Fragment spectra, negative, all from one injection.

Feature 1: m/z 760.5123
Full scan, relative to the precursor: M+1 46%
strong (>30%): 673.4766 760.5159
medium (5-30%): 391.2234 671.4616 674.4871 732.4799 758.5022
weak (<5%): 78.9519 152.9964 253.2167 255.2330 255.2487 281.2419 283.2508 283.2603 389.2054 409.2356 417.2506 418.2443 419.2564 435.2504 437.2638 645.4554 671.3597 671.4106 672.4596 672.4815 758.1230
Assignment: Composition C40H75NO10P-; not identified further. This scan alone may not settle the call. Retention time: 3.3 min.

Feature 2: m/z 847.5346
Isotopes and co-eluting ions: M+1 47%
strong (>30%): 833.5246 [C43H78O13P- (loss of CH2)] 847.5341 [precursor]
medium (5-30%): 834.5269
Assignment: Likely formula C44H81O13P ([M-H]-, ion C44H80O13P-). Likely class: Glycerophospholipids. This scan alone may not settle the call. Retention time: 3.4 min.

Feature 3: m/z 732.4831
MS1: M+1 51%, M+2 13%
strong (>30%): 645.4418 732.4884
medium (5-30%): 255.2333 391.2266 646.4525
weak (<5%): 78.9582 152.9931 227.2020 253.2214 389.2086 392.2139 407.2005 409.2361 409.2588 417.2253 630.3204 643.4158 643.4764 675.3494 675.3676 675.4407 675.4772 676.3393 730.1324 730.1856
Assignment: Composition C38H71NO10P-; not identified further. Retention time: 3.4 min.

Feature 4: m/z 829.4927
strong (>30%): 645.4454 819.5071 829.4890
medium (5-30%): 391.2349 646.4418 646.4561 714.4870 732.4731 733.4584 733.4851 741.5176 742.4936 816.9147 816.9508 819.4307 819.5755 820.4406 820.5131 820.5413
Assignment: Ion formula probably C41H75NaO13P-. This ion alone may not settle the call. Retention time: 3.4 min.

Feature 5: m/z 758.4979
strong (>30%): 645.4446 671.4616 [C37H68O8P- (loss of C3H5NO2)] 732.4875 [C38H71NO10P- (loss of C2H2)] 758.4944 [precursor]
medium (5-30%): 389.2082 [C19H34O6P-] 391.2206 417.2391 [C21H38O6P-] 672.4778
weak (<5%): 78.9556 152.9929 253.2077 255.2285 279.2213 281.2537 282.2348 407.2170 409.2299 415.2152 415.2324 418.2328 418.2529 435.2358 645.4054 646.4446 [C34H65NO8P-] 646.4803 669.3478 671.3997 733.4690
Assignment: Probably PS 34:2, C40H74NO10P, as [M-H]-. Retention time: 3.3 min.

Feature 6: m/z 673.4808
strong (>30%): 391.2260 [C19H36O6P-] 673.4838 [precursor]
medium (5-30%): 78.9581 [O3P-] 255.2352 281.2441 391.2066 406.9816 409.2355 [C19H38O7P-] 417.2390 [C21H38O6P-] 419.2563 [C21H40O6P-] 437.2607
Assignment: Likely formula C37H71O8P ([M-H]-, ion C37H70O8P-). Retention time: 3.4 min.

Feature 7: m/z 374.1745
strong (>30%): 88.0416 [C3H6NO2-] 178.0808 225.1986 [C13H25N2O-] 374.1793 [precursor]
medium (5-30%): 41.9954 46.9939 183.1188 [C14H15-] 226.0915 [C11H16NO2S-] 276.2103 277.1897 288.1723 294.2050 338.2068
Assignment: Likely formula C16H29N3O5S ([M-H]-, ion C16H28N3O5S-). This scan alone may not settle the call. Retention time: 3.3 min.
Chance of each structure for C16H29N3O5S [M-H]-: CSCCC(NC(C)=O)C(=O)NC(CC(C)C)C(=O)NC(C)C(=O)O (in silico) (11%) | CCC(C)C(NC(=O)C(CCSC)NC(C)=O)C(=O)NC(C)C(=O)O (in silico) (4%) | other (85%)

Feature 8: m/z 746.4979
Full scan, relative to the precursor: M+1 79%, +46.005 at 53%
strong (>30%): 255.2352 405.2430 659.4744 673.4692 673.4838 673.5056
medium (5-30%): 281.2536 283.2578 327.2292 [C15H36O5P-] 391.2066 391.2149 417.2132 417.2419 [C21H38O6P-] 645.4552 659.5069 660.4671
Assignment: Ion formula probably C39H73NO10P-. Likely class: Glycerophospholipids. Retention time: 3.4 min.

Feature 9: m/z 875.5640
strong (>30%): 861.5480 [C45H82O13P- (loss of CH2)]
medium (5-30%): 862.5506 875.5615 [precursor]
Assignment: A weak lead: PI 37:2, C46H85O13P, [M-H]-. This scan alone may not settle the call. Retention time: 3.3 min.

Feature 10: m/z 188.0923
strong (>30%): 43.0187 [C2H3O-] 160.0311
Assignment: Composition C8H14NO4-; not identified further. Likely class: Carboxylic acids and derivatives. This scan alone may not settle the call. Retention time: 3.4 min.

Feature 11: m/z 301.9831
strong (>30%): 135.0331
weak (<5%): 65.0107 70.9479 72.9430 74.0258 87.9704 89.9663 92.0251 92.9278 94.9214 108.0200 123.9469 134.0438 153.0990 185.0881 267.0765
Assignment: Likely inorganic or metal-containing ion. This scan alone may not settle the call. The spectrum may be mixed. Retention time: 3.4 min.

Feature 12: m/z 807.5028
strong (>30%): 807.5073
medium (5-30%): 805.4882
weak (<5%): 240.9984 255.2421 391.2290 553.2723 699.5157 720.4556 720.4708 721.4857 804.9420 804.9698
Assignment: Ion formula probably C41H76O13P-. This scan alone may not settle the call. Retention time: 3.4 min.

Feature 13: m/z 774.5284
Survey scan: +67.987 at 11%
strong (>30%): 659.4672 [C36H68O8P-] 673.4655 687.4966 [C38H72O8P- (loss of C3H5NO2)] 687.5261 746.4645 746.4991 [C39H73NO10P- (loss of C2H4)]
medium (5-30%): 78.9581 [O3P-] 255.2217 255.2352 269.2462 [C17H33O2-] 281.2489 [C18H33O2-] 391.2121 391.2344 405.2373 409.2241 [C22H33O7-] 417.2390 [C21H38O6P-] 435.2386 658.3527 659.4167 659.5141 660.4346 [C38H63NO6P-] 660.4707 673.4254 747.4860 747.5091 758.6529
Assignment: Probably PS 35:1, C41H78NO10P, as [M-H]-. Retention time: 3.4 min.

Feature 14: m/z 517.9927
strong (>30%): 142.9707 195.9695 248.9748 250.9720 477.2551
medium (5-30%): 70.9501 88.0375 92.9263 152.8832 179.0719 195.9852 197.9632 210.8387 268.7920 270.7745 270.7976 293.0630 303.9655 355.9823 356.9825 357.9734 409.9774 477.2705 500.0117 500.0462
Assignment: Likely inorganic or metal-containing ion. The spectrum may be mixed. Retention time: 3.4 min.

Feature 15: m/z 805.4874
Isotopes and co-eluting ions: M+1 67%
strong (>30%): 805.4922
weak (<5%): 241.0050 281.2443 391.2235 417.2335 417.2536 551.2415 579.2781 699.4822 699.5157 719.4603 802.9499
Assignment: Ion formula probably C41H74O13P-. This scan alone may not settle the call. Retention time: 3.4 min.

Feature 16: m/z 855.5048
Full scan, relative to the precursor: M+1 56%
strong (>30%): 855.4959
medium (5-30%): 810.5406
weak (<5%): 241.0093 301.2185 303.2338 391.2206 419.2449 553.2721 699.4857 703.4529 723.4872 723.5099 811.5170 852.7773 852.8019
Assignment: Ion formula probably C45H76O13P-. Retention time: 3.3 min.

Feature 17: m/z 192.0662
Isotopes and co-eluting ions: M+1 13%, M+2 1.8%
strong (>30%): 74.0258 [C2H4NO2-]
weak (<5%): 73.7987 156.8405
Assignment: Ion formula probably C10H10NO3-. May be an in-source fragment. Retention time: 3.5 min.

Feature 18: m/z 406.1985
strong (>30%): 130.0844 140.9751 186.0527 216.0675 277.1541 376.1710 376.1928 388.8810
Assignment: Likely formula C20H29N3O6 ([M-H]-, ion C20H28N3O6-). Retention time: 3.4 min.

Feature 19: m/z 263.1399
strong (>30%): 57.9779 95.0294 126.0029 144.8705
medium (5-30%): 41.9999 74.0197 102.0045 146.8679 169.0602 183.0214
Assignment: Composition C14H19N2O3-; not identified further. This scan alone may not settle the call. Some main peaks are unassigned, so the spectrum may be mixed. Retention time: 3.4 min.

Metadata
Organism or sample type: Homo sapiens
MS platform: ABI Sciex 6600 TripleTOF
Genotype: circLARP2 knockout
Material: Cultured cells
Strain: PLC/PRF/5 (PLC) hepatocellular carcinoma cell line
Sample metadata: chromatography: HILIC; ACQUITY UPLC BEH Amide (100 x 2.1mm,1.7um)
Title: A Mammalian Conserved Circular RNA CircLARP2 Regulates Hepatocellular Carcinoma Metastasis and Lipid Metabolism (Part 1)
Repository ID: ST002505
